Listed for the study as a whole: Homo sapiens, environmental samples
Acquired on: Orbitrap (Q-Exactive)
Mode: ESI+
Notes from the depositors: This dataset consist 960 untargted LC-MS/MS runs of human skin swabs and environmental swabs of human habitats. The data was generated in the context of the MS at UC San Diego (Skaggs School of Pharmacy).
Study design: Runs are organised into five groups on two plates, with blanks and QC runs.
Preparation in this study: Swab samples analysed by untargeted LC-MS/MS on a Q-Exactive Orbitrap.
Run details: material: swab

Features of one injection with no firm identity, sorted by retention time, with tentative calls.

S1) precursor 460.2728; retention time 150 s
- +++ (above 50% of base peak): 89.060 [C4H9O2+], 133.086 [C6H13O3+], 181.049 [C9H9O4+]
- ++ (10-50%): 87.045 [C4H7O2+], 177.112 [C8H17O4+], 415.254 [C18H39O10+]
- + (below 10%): 86.098, 90.064, 93.071, 95.050 [C6H7O+], 99.045, 102.093, 109.066, 117.056, 123.082, 134.089, 147.047, 182.055, 205.110, 327.207, 443.252 [C19H39O11+], 447.347
What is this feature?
Ion C19H42NO11+, likely [M+NH4]+ of C19H38O11; structure open. Likely class: Carboxylic acids and derivatives. Confidence 0.90.
Possible structures for C19H38O11 [M+NH4]+ (probability): O=COCCOCCOCCOCCOCCOCCOCCOCCOCCO (in silico), p=18%; O=C(O)CCOCCOCCOCCOCCOCCOCCOCCOCCO, p=12%; none of these, p=70%

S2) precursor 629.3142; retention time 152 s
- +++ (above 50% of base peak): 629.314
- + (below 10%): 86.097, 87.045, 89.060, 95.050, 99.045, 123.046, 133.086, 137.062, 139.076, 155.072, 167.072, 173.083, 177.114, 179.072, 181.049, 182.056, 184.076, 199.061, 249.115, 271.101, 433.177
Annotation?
Low-mass fragments fit 139.076 C8H11O2+, 95.050 C6H7O+, 89.060 C4H9O2+, 86.097 C5H12N+. Commonly read as 89.060 (polyethylene glycol unit), though other structures fit. No confident formula. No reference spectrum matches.

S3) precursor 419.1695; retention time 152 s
- +++ (above 50% of base peak): 167.070 [C9H11O3+], 315.086 [C17H15O6+], 330.109 [C18H18O6+•]
- ++ (10-50%): 107.050 [C7H7O+], 168.077, 173.060 [C11H9O2+], 181.049 [C9H9O4+], 205.089, 217.086 [C13H13O3+], 247.096 [C14H15O4+], 249.116, 316.089, 331.113, 343.117 [C19H19O6+], 383.148 [C22H23O6+]
- + (below 10%): 95.050 [C6H7O+], 145.065 [C10H9O+], 159.083, 183.066 [C9H11O4+], 187.078, 219.105, 351.122 [C21H19O5+]
What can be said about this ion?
[M+H]+ of C22H26O8; probably syringaresinol, COc1cc(C2OCC3C(c4cc(OC)c(O)c(OC)c4)OCC23)cc(OC)c1O or a near isomer. Confidence 0.77.
Possible structures for C22H26O8 [M+H]+ (probability): syringaresinol, COc1cc(C2OCC3C(c4cc(OC)c(O)c(OC)c4)OCC23)cc(OC)c1O, p=42%; none of these, p=58%

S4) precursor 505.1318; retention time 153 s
- +++ (above 50% of base peak): 505.131 [precursor]
- ++ (10-50%): 89.060 [C4H9O2+], 109.101 [C8H13+], 119.086 [C9H11+], 133.086 [C6H13O3+], 135.117 [C10H15+], 147.047, 175.148 [C13H19+], 181.049 [C9H9O4+], 193.159 [C13H21O+], 211.169
- + (below 10%): 95.016, 95.086 [C7H11+], 107.086 [C8H11+], 133.103, 136.120, 137.098, 162.029 [C7H7NaO3+•], 177.112 [C8H17O4+], 191.076, 194.162, 212.172
Annotation?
Ion formula probably C22H26NaO12+. Confidence 0.51.

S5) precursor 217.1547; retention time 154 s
- +++ (above 50% of base peak): 142.123 [C8H16NO+], 189.091, 217.154 [precursor]
- ++ (10-50%): 81.070 [C6H9+], 85.040 [C3H5N2O+], 87.056 [C3H7N2O+], 95.086 [C7H11+], 99.081 [C6H11O+], 107.086 [C8H11+], 113.096 [C7H13O+], 114.128 [C7H16N+], 125.096 [C8H13O+], 131.086, 139.112 [C9H15O+], 155.072, 156.138 [C9H18NO+], 157.101, 157.122 [C9H17O2+], 159.080, 174.067, 181.133 [C10H17N2O+], 201.091
What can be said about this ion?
Ion formula probably C10H21N2O3+. Confidence 0.77.

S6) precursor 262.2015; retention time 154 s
- +++ (above 50% of base peak): 109.101 [C8H13+], 125.096 [C8H13O+], 127.112 [C8H15O+], 209.153 [C13H21O2+], 227.167
- ++ (10-50%): 85.065 [C5H9O+], 93.070 [C7H9+], 97.102 [C7H13+], 99.044 [C5H7O2+], 107.086 [C8H11+], 123.081, 127.076 [C7H11O2+], 133.101 [C10H13+], 135.080 [C9H11O+], 151.112 [C10H15O+], 173.135, 189.112 [C9H17O4+], 191.143 [C13H19O+], 210.157, 227.128, 228.167, 245.142
Identity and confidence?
Ion C13H28NO4+, likely [M+NH4]+ of C13H24O4; structure open. Confidence 0.96.

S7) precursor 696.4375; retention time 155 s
- +++ (above 50% of base peak): 89.060 [C4H9O2+ from *CCOCCO], 133.086 [C6H13O3+ from *CCOCCOCCO]
- ++ (10-50%): 87.044 [C4H7O2+], 177.112 [C8H17O4+ from *CCOCCOCCOCCO]
- + (below 10%): 90.063, 107.071, 131.070 [C6H11O3+], 134.089, 175.096, 181.049, 221.138, 679.411
Which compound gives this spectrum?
Likely HO-PEG15-OH, OCCOCCOCCOCCOCCOCCOCCOCCOCCOCCOCCOCCOCCOCCOCCO (C30H62O16, [M+NH4]+). Likely class: Organooxygen compounds. Confidence 0.89.
Possible structures for C30H62O16 [M+NH4]+ (probability): HO-PEG15-OH, OCCOCCOCCOCCOCCOCCOCCOCCOCCOCCOCCOCCOCCOCCOCCO, p=89%; none of these, p=11%

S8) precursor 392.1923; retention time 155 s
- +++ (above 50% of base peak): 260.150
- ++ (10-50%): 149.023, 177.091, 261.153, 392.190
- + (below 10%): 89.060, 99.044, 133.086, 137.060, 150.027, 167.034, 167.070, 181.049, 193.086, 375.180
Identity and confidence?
Reads as magnesium adduct ion (MgC16H33N2O5Cl+). Confidence 0.54.

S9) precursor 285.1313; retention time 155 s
- +++ (above 50% of base peak): 285.130 [precursor]
- + (below 10%): 81.070 [C6H9+], 93.070 [C7H9+], 95.050 [C6H7O+], 95.086 [C7H11+], 97.065 [C6H9O+], 99.044 [C5H7O2+], 101.060 [C5H9O2+], 107.086 [C8H11+], 109.065 [C7H9O+], 109.101 [C8H13+], 111.081 [C7H11O+], 114.091, 123.081, 125.060 [C7H9O2+], 125.098, 163.114, 181.122 [C11H17O2+], 209.120, 251.132, 267.173, 269.143
Best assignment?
Ion formula probably C12H22NaO6+. This scan alone may not settle the call. Confidence 0.62.

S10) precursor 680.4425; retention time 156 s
- +++ (above 50% of base peak): 89.060 [C4H9O2+], 133.086 [C6H13O3+]
- ++ (10-50%): 87.045 [C4H7O2+], 177.112 [C8H17O4+], 181.049 [C9H9O4+], 680.441 [precursor]
- + (below 10%): 90.064, 107.072, 131.071 [C6H11O3+], 134.089, 137.061, 175.099, 178.118, 221.139 [C10H21O5+], 447.354, 635.385 [C28H59O15+], 636.401
Identity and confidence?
Ion C30H66NO15+, likely [M+NH4]+ of C30H62O15; structure open. Likely class: Organooxygen compounds. Confidence 0.86.
Possible structures for C30H62O15 [M+NH4]+ (probability): CCOCCOCCOCCOCCOCCOCCOCCOCCOCCOCCOCCOCCOCCOCCO, p=43%; OCCOCCOCCOCCOCCOCCOCCCCOCCOCCOCCOCCOCCOCCOCCO, p=17%; none of these, p=40%

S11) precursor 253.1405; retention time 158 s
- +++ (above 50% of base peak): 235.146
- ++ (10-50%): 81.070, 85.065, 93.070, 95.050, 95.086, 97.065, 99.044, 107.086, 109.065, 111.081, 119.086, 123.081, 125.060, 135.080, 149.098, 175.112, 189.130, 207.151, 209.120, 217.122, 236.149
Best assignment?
Low-mass fragments fit 111.081 C7H11O+, 99.044 C5H7O2+, 97.065 C6H9O+, 95.086 C7H11+, 85.065 C5H9O+, 81.070 C6H9+. No confident formula. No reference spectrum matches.

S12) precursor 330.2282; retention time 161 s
- +++ (above 50% of base peak): 209.117, 251.164 [C15H23O3+], 267.159 [C15H23O4+], 315.086
- ++ (10-50%): 83.086 [C6H11+], 93.071, 95.050 [C6H7O+], 99.045 [C5H7O2+], 107.086 [C8H11+], 109.065 [C7H9O+], 111.081 [C7H11O+], 123.080, 125.060 [C7H9O2+], 137.060 [C8H9O2+], 147.119, 151.075 [C9H11O2+], 163.075 [C10H11O2+], 189.091, 213.148 [C12H21O3+], 249.152, 269.080, 316.090
Best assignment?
Ion formula probably C17H32NO5+. This scan alone may not settle the call. Confidence 0.80.

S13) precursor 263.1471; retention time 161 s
- +++ (above 50% of base peak): 97.102 [C7H13+], 125.096 [C8H13O+], 173.060, 189.112 [C9H17O4+], 205.086, 227.127 [C12H19O4+], 245.138 [C12H21O5+]
- ++ (10-50%): 83.086 [C6H11+], 99.044 [C5H7O2+], 107.086 [C8H11+], 109.101 [C8H13+], 126.100, 135.080 [C9H11O+], 145.065 [C10H9O+], 171.101 [C9H15O3+], 190.062, 190.115, 203.070, 217.086, 228.131, 229.143, 246.141
Which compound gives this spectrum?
Probably MG 9:1;O2, C12H22O6, as [M+H]+. Confidence 0.74.

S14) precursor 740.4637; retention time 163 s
- +++ (above 50% of base peak): 89.060 [C4H9O2+ from *CCOCCO], 133.086 [C6H13O3+ from *CCOCCOCCO]
- ++ (10-50%): 87.045 [C4H7O2+], 177.112 [C8H17O4+ from *CCOCCOCCOCCO]
- + (below 10%): 90.063, 117.091, 131.070 [C6H11O3+], 134.089, 175.096, 221.138, 447.346, 723.434
Annotation?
Likely HO-PEG16-OH, OCCOCCOCCOCCOCCOCCOCCOCCOCCOCCOCCOCCOCCOCCOCCOCCO (C32H66O17, [M+NH4]+). Likely class: Organooxygen compounds. Confidence 0.84.
Possible structures for C32H66O17 [M+NH4]+ (probability): HO-PEG16-OH, OCCOCCOCCOCCOCCOCCOCCOCCOCCOCCOCCOCCOCCOCCOCCOCCO, p=84%; none of these, p=16%

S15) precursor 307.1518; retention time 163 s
- +++ (above 50% of base peak): 307.151 [precursor]
- + (below 10%): 81.070 [C6H9+], 93.070 [C7H9+], 95.051, 95.086 [C7H11+], 99.045, 99.081 [C6H11O+], 105.071, 107.086 [C8H11+], 109.065 [C7H9O+], 109.101 [C8H13+], 119.086 [C9H11+], 123.082, 125.098, 133.101 [C10H13+], 135.080 [C9H11O+], 139.050, 149.096 [C10H13O+], 161.098, 163.112 [C11H15O+], 211.075, 291.137
What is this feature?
Ion C15H24NaO5+, likely [M+Na]+ of C15H24O5; structure open. Confidence 0.85.

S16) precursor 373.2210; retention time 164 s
- +++ (above 50% of base peak): 109.101 [C8H13+], 135.117 [C10H15+], 193.159 [C13H21O+], 211.169 [C13H23O2+]
- ++ (10-50%): 95.086 [C7H11+], 107.086 [C8H11+], 119.086 [C9H11+], 121.101 [C9H13+], 123.081, 133.101 [C10H13+], 136.120, 137.096 [C9H13O+], 175.148 [C13H19+], 177.091 [C11H13O2+], 193.086 [C11H13O3+], 194.162
- + (below 10%): 81.070 [C6H9+], 109.065 [C7H9O+], 110.105, 151.148 [C11H19+], 176.151, 212.173
Best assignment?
Ion C19H33O7+, likely [M+H]+ of C19H32O7; structure open. Likely class: Fatty Acyls. Confidence 0.97.
Possible structures for C19H32O7 [M+H]+ (probability): CC1=CC(=O)CC(C)(C)C1CCC(C)OC1OC(CO)C(O)C(O)C1O, p=12%; none of these, p=88%

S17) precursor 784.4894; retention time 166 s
- +++ (above 50% of base peak): 89.060 [C4H9O2+ from *CCOCCO], 133.086 [C6H13O3+ from *CCOCCOCCO]
- ++ (10-50%): 87.045 [C4H7O2+], 177.112 [C8H17O4+ from *CCOCCOCCOCCO]
- + (below 10%): 90.063, 117.092, 131.070 [C6H11O3+], 134.089, 175.097, 221.142, 447.356, 767.477
What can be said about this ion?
Likely HO-PEG17-OH, OCCOCCOCCOCCOCCOCCOCCOCCOCCOCCOCCOCCOCCOCCOCCOCCOCCO (C34H70O18, [M+NH4]+). Likely class: Organooxygen compounds. Confidence 0.87.
Possible structures for C34H70O18 [M+NH4]+ (probability): HO-PEG17-OH, OCCOCCOCCOCCOCCOCCOCCOCCOCCOCCOCCOCCOCCOCCOCCOCCOCCO, p=87%; none of these, p=13%

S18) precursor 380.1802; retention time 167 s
- +++ (above 50% of base peak): 248.139 [C13H18N3O2+ from *n1ccc2ncc(CC(=O)CCCCC)n2c1=O]
- ++ (10-50%): 249.142
- + (below 10%): 89.060, 95.049, 97.040, 150.066 [C7H8N3O+]
Which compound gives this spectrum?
Likely CCCCCC(=O)Cc1cnc2ccn(C3OC(CO)C(O)C3O)c(=O)n12 (C18H25N3O6, [M+H]+). Confidence 0.74.
Possible structures for C18H25N3O6 [M+H]+ (probability): CCCCCC(=O)Cc1cnc2ccn(C3OC(CO)C(O)C3O)c(=O)n12, p=74%; none of these, p=26%

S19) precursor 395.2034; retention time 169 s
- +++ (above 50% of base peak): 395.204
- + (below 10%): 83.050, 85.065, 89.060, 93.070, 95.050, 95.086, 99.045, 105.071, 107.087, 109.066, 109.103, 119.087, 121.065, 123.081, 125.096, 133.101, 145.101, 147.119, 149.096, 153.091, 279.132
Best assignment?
Composition C19H32NaO7+; not identified further. This ion alone may not settle the call.

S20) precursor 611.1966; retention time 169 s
- +++ (above 50% of base peak): 303.086 [C16H15O6+]
- ++ (10-50%): 85.029 [C4H5O2+], 129.055 [C6H9O3+], 153.018 [C7H5O4+], 177.054 [C10H9O3+], 195.029 [C9H7O5+], 304.089
- + (below 10%): 89.060 [C4H9O2+], 133.086, 171.029 [C7H7O5+], 178.058, 179.034 [C9H7O4+], 184.073, 219.028 [C11H7O5+], 245.044 [C13H9O5+], 263.055 [C13H11O6+], 281.066, 285.075, 345.095, 369.097 [C20H17O7+], 413.123 [C22H21O8+], 447.348
What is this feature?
[M+H]+ of C28H34O15; a weak lead is Hesperidin, COc1ccc(C2CC(=O)c3c(O)cc(OC4OC(COC5OC(C)C(O)C(O)C5O)C(O)C(O)C4O)cc3O2)cc1O or something close to it. Likely class: Flavonoids. Confidence 0.51.
Possible structures for C28H34O15 [M+H]+ (probability): Hesperidin, COc1ccc(C2CC(=O)c3c(O)cc(OC4OC(COC5OC(C)C(O)C(O)C5O)C(O)C(O)C4O)cc3O2)cc1O, p=51%; Neohesperidin, COc1ccc(C2CC(=O)c3c(O)cc(OC4OC(CO)C(O)C(O)C4OC4OC(C)C(O)C(O)C4O)cc3O2)cc1O, p=15%; none of these, p=34%

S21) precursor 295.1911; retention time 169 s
- +++ (above 50% of base peak): 107.049 [C7H7O+], 133.065 [C9H9O+]
- ++ (10-50%): 81.070 [C6H9+], 93.070 [C7H9+], 95.086 [C7H11+], 99.044 [C5H7O2+], 107.086 [C8H11+], 109.065 [C7H9O+], 109.101 [C8H13+], 111.081 [C7H11O+], 119.086 [C9H11+], 121.040, 125.060 [C7H9O2+], 125.096 [C8H13O+], 135.080 [C9H11O+], 139.050, 153.091 [C9H13O2+], 157.101 [C12H13+], 159.117 [C12H15+], 191.109, 209.117 [C12H17O3+], 277.158
What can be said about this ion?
Ion C17H27O4+, likely [M+H]+ of C17H26O4; structure open. This scan alone may not settle the call. Confidence 0.72.

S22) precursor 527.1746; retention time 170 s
- +++ (above 50% of base peak): 181.049 [C9H9O4+]
- ++ (10-50%): 182.053, 185.081 [C9H13O4+]
- + (below 10%): 81.034, 89.060, 140.048, 153.057, 155.070, 184.073, 199.060 [C9H11O5+], 325.091 [C15H17O8+], 343.101
Which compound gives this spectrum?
[M+H]+ of C24H30O13; a weak lead is COc1cc(C(=O)OCC2OC(Oc3cc(OC)c(OC)c(OC)c3)C(O)C(O)C2O)cc(OC)c1O or something close to it. Likely class: Tannins. Confidence 0.53.
Possible structures for C24H30O13 [M+H]+ (probability): COc1cc(C(=O)OCC2OC(Oc3cc(OC)c(OC)c(OC)c3)C(O)C(O)C2O)cc(OC)c1O, p=12%; COc1cc(OC)c(OC2OC(COC(=O)c3cc(OC)c(O)c(OC)c3)C(O)C(O)C2O)c(OC)c1 (in silico), p=4%; none of these, p=84%
